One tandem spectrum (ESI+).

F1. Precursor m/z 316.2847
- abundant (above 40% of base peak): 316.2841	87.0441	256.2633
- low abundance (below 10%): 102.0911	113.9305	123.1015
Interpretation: Mass differences fit C2H4O2 to 256.2633. Peaks explained: 256.2633 C16H34NO+, 102.0911 C5H12NO+, 87.0441 C4H7O2+. [M+H]+ of C18H37NO3; a weak lead is 2-[dodecyl(2-hydroxyethyl)amino]ethyl acetate, CCCCCCCCCCCCN(CCO)CCOC(C)=O or something close to it. Estimated probability 0.51. tR 353 s.
Chance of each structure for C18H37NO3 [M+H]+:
- 2-[dodecyl(2-hydroxyethyl)amino]ethyl acetate, CCCCCCCCCCCCN(CCO)CCOC(C)=O, p=28%
- something else, p=72%

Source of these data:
MS platform: Q Exactive
Study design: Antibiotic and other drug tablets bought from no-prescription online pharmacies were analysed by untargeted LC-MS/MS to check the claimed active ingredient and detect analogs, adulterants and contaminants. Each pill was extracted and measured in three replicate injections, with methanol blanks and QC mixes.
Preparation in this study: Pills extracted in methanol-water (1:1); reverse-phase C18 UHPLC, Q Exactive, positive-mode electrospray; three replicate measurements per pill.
Material: drug tablet or capsule
Treatment: Cephalexin
Extract: methanol-water (1:1)
Drug class: beta-lactam
Method: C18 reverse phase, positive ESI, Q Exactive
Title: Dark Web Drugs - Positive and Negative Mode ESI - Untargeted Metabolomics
